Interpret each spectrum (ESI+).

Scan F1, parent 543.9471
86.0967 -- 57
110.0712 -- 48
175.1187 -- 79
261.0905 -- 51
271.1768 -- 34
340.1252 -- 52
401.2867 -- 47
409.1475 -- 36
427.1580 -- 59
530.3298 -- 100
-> Low-mass fragments fit 110.0712 C5H8N3+, 86.0967 C5H12N+. Retention 4.5 min.

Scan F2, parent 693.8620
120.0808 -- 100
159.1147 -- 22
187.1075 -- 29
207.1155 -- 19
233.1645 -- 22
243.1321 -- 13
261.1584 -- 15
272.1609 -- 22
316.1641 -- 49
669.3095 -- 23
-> Low-mass fragments fit 120.0808 C8H10N+. Retention 4.7 min.

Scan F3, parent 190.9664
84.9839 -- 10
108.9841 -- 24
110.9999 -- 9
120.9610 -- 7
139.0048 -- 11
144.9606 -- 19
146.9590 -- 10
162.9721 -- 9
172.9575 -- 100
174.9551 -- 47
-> Ion C7H5Cl2O2+, likely [M+H]+ of C7H4Cl2O2; structure open. Retention 5.0 min.

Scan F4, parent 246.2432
70.0650 -- 6 C4H8N+
88.0766 -- 14 C4H10NO+
102.0912 -- 7 C5H12NO+
106.0864 -- 8 C4H12NO2+
124.0867 -- 4
184.2047 -- 3
202.2183 -- 8
228.2325 -- 18 C14H30NO+
244.2079 -- 2
246.2426 -- 100 C14H32NO2+ precursor
-> The ion is C14H32NO2+. A better scan would help confirm this. (p = 0.98). Retention 5.1 min.
Structure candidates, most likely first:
  2-[decyl(2-hydroxyethyl)amino]ethanol, CCCCCCCCCCN(CCO)CCO as [M+H]+ 39%
  Myristic acid, CCCCCCCCCCCCCC(=O)O as [M+NH4]+ 11%
  something else 50%

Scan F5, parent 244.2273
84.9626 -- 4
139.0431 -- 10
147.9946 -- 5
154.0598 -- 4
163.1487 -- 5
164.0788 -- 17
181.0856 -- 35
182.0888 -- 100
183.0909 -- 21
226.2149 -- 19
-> The ion is C14H30NO2+. A better scan would help confirm this. Some main peaks are unassigned, so the spectrum may be mixed. Retention 5.2 min.

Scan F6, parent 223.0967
71.0494 -- 4 C4H7O+
121.0283 -- 8 C7H5O2+
135.0443 -- 12 C8H7O2+
139.0385 -- 34 C7H7O3+
152.0465 -- 13 C8H8O3+•
153.0548 -- 20 C8H9O3+
163.0756 -- 30 C10H11O2+
164.0787 -- 4
181.0858 -- 100 C10H13O3+
182.0900 -- 11
-> The ion is C12H15O4+. (p = 1.00). Retention 5.2 min.
Structure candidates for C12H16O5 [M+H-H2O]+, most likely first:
  CMPF, CCCc1oc(CCC(=O)O)c(C(=O)O)c1C 30%
  something else 70%

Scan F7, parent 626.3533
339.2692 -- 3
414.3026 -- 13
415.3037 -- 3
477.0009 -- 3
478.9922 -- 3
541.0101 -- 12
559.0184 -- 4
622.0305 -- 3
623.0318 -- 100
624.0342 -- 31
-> The ion is C32H52NO11+. Some main peaks are unassigned, so the spectrum may be mixed. Retention 5.4 min.

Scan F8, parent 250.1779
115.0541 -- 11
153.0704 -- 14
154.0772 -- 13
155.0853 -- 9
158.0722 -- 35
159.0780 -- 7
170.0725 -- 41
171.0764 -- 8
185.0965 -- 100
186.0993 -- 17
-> The ion is C13H25NNaO2+. Another ion of the same compound would help confirm this. Some main peaks are unassigned, so the spectrum may be mixed. Retention 5.5 min.

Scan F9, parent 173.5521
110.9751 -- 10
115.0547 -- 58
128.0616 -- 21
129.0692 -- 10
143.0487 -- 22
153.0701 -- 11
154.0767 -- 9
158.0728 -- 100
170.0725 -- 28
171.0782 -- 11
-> Unknown. Retention 5.6 min.

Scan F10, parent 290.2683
74.0601 -- 4 C3H8NO+
88.0762 -- 19 C4H10NO+
118.0855 -- 6 C5H12NO2+
122.0810 -- 9 C4H12NO3+
139.0068 -- 4
167.9924 -- 3
242.2481 -- 100 C15H32NO+
243.2513 -- 19
272.2577 -- 6
290.2706 -- 40 C16H36NO3+ precursor
-> Ion C16H36NO3+, likely [M+H]+ of C16H35NO3; structure open. (p = 0.81). Retention 5.8 min.
Structure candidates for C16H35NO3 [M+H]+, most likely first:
  N,N-bis(2-hydroxyethyl)dodecan-1-amine oxide, CCCCCCCCCCCC[N+]([O-])(CCO)CCO 46%
  something else 54%

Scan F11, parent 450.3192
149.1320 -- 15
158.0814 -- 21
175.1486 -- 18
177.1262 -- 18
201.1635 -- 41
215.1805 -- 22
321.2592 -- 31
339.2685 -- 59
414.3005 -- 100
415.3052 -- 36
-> Low-mass fragments fit 158.0814 C7H12NO3+. Retention 5.8 min.

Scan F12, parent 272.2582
86.0599 -- 7 C4H8NO+
100.0766 -- 15 C5H10NO+
101.0804 -- 4
104.0732 -- 3
106.0857 -- 4 C4H12NO2+
212.2410 -- 4
254.2476 -- 100 C16H32NO+
255.2510 -- 21
256.2633 -- 4
272.2586 -- 20 C16H34NO2+ precursor
-> Ion C16H34NO2+, likely [M+H]+ of C16H33NO2; structure open. (p = 0.80). Retention 5.9 min.
Structure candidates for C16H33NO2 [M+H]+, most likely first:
  CCCCCCCCCCCCN1CCOC(O)C1 (in silico) 11%
  something else 89%

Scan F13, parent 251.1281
121.0290 -- 4
135.0445 -- 39 C8H7O2+
136.0453 -- 7
139.0393 -- 42 C7H7O3+
140.0421 -- 4
153.0546 -- 53 C8H9O3+
154.0572 -- 6
205.1190 -- 5
209.1173 -- 100 C12H17O3+
210.1223 -- 13
-> Ion C14H19O4+, likely [M+H]+ of C14H18O4; structure open. (p = 0.79). Retention 6.0 min.

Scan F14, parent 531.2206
199.0232 -- 4 C8H7O6+
309.1826 -- 39 C19H26NaO2+
310.1807 -- 3
327.1927 -- 3 C19H28NaO3+
355.1885 -- 72 C20H28NaO4+
356.1916 -- 15
373.2001 -- 3 C20H30NaO5+
485.2182 -- 18
531.2190 -- 100 C26H36NaO10+ precursor
-> Ion C26H36NaO10+, likely [M+Na]+ of C26H36O10; structure open. (p = 0.90). Retention 6.0 min.

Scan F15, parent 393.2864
209.1289 -- 6 C11H17N2O2+
275.1769 -- 3
292.2020 -- 8 C16H26N3O2+
293.1862 -- 8 C16H25N2O3+
294.1920 -- 2
302.1863 -- 15
303.1882 -- 2
376.2595 -- 100 C21H34N3O3+
377.2623 -- 25
378.2646 -- 3
-> [M+NH4]+ of C21H33N3O3; best candidate, uncertain: CC(C)(C)C(=O)Nc1cc(NC(=O)C(C)(C)C)cc(NC(=O)C(C)(C)C)c1. (p = 0.67). Retention 6.1 min.
Structure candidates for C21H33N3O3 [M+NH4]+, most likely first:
  CC(C)(C)C(=O)Nc1cc(NC(=O)C(C)(C)C)cc(NC(=O)C(C)(C)C)c1 67%
  N-[3,5-bis(2-methylbutanoylamino)phenyl]-2-methylbutanamide, CCC(C)C(=O)Nc1cc(NC(=O)C(C)CC)cc(NC(=O)C(C)CC)c1 5%
  something else 28%

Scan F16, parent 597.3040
133.1020 -- 6 C10H13+
151.1475 -- 5 C11H19+
155.0108 -- 15 C3H8O5P+
161.1326 -- 6 C12H17+
173.0214 -- 5 C3H10O6P+
261.0363 -- 7
263.2367 -- 6 C18H31O+
335.0732 -- 4 C9H20O11P+
337.2745 -- 100 C21H37O3+
338.2780 -- 27
-> A weak lead: LPI 18:2, C27H49O12P, [M+H]+. (p = 0.67). Retention 6.6 min.

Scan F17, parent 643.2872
176.9926 -- 12 C3H7NaO5P+
265.0097 -- 21 C6H11NaO8P+
283.0197 -- 55 C6H13NaO9P+
337.2783 -- 15
357.0596 -- 11 C11H18O11P+
401.2663 -- 19
463.2234 -- 48 C23H37NaO6P+
464.2244 -- 11
481.2346 -- 17
643.2857 -- 100 C29H49NaO12P+ precursor
-> A weak lead: LPI 20:4, C29H49O12P, [M+Na]+. (p = 0.55). Retention 6.7 min.

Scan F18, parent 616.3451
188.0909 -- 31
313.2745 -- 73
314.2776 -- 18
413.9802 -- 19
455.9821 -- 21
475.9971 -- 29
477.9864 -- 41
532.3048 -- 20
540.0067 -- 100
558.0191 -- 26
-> Ion C27H55NO12P+, likely [M+H]+ of C27H54NO12P; structure open. Some main peaks are unassigned, so the spectrum may be mixed. Retention 6.8 min.

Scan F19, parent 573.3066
95.0856 -- 4
98.9834 -- 3
109.1014 -- 3
155.0103 -- 16 C3H8O5P+
239.2375 -- 7 C16H31O+
261.0367 -- 3
313.2738 -- 100 C19H37O3+
314.2769 -- 30
315.2817 -- 4
335.0743 -- 3
-> Likely the lipid LPI 16:0 (C25H49O12P, [M+H]+). (p = 0.90). Retention 6.8 min.

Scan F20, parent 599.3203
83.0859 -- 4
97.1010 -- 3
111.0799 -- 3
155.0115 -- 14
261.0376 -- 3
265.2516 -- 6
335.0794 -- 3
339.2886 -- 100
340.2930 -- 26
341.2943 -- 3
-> Best ion formula, uncertain: C27H52O12P+. Another ion of the same compound would help confirm this. Retention 7.0 min.

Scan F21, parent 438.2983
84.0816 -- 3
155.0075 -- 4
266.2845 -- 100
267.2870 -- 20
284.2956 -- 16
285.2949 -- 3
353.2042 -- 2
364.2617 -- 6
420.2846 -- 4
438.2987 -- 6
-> Formula candidates: C21H45NO6P+ (score 0.84, explains 40%). The first would be C21H44NO6P as [M+H]+. Under C21H45NO6P+: assigned ions: 364.2617 C18H39NO4P+, 284.2956 C18H38NO+, 266.2845 C18H36N+. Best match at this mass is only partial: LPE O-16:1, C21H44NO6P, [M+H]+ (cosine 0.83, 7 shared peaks). Retention 7.1 min.

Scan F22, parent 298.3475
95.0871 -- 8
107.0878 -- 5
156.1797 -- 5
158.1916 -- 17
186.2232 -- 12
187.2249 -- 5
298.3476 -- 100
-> The ion is C20H44N+. Retention 7.3 min.

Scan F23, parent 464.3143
83.0836 -- 5
155.0087 -- 6
173.0176 -- 5
292.3000 -- 100 C20H38N+
293.3033 -- 24
310.3113 -- 28 C20H40NO+
311.3167 -- 13
390.2788 -- 14
446.2997 -- 16
464.3157 -- 6 C23H47NO6P+ precursor
-> Ion C23H47NO6P+, likely [M+H]+ of C23H46NO6P; structure open. A better scan would help confirm this. (p = 0.92). Retention 7.3 min.
Structure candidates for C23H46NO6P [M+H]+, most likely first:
  CCCCCC=CCC=CCCCCCCCCNCCOP(=O)(O)OCC(O)CO (in silico) 12%
  something else 88%

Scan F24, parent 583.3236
81.0705 -- 7 C6H9+
95.0874 -- 7
98.9841 -- 12 H4O4P+
109.0293 -- 6 C6H5O2+
109.1020 -- 7 C8H13+
155.0107 -- 100 C3H8O5P+
267.2690 -- 17 C18H35O+
341.3059 -- 44 C21H41O3+
342.3085 -- 12
558.0230 -- 15
-> Likely the lipid LPI 18:0 (C27H53O12P, [M+H-H2O]+). (p = 0.77). Retention 7.5 min.

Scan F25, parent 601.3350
95.0853 -- 3
98.9847 -- 3
155.0105 -- 14 C3H8O5P+
173.0215 -- 3
261.0357 -- 4
267.2711 -- 3
335.0732 -- 3
341.3057 -- 100 C21H41O3+
342.3080 -- 25
343.3117 -- 3
-> Likely the lipid LPI 18:0 (C27H53O12P, [M+H]+). (p = 0.78). Retention 7.5 min.

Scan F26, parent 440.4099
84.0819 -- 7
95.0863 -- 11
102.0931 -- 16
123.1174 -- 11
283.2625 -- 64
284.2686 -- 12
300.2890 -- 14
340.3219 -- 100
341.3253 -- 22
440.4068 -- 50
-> Low-mass fragments fit 123.1174 C9H15+. Retention 7.6 min.

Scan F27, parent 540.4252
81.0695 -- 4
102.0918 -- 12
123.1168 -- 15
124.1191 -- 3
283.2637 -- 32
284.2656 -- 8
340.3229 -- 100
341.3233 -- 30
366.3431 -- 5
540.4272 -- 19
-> Ion C31H58NO6+, likely [M+H]+ of C31H57NO6; structure open. Retention 7.8 min.

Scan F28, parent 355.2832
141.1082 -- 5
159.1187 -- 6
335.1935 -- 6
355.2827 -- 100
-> Best ion formula, uncertain: C21H39O4+. A better scan would help confirm this. Retention 8.1 min.

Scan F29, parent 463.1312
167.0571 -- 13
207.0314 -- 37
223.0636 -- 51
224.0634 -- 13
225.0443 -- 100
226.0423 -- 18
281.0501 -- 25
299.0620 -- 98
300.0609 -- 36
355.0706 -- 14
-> Low-mass fragments fit 167.0571 C6H7N4O2+. Retention 8.2 min.

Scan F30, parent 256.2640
74.0609 -- 2 C3H8NO+
88.0754 -- 13 C4H10NO+
89.0791 -- 2
102.0924 -- 9 C5H12NO+
130.1236 -- 3 C7H16NO+
158.1536 -- 2 C9H20NO+
256.2635 -- 100 C16H34NO+ precursor
-> Tentatively Palmitamide, CCCCCCCCCCCCCCCC(N)=O or a related isomer (C16H33NO, [M+H]+). (p = 0.67). Retention 8.3 min.
Structure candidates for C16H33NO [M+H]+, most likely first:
  Palmitamide, CCCCCCCCCCCCCCCC(N)=O 67%
  something else 33%

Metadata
Organism: Homo sapiens
Acquired on: maXis
Study design: Human plasma from a cohort with HIV, AIDS and depression, plus healthy participants, was profiled to test a low-biomass untargeted metabolomics protocol. Groups are defined by health status, and extraction blanks are included.
Material: blood plasma
Clinical group: AIDS
Method: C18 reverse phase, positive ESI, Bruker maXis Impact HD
Extract: ethanol-water (9:1)
Title: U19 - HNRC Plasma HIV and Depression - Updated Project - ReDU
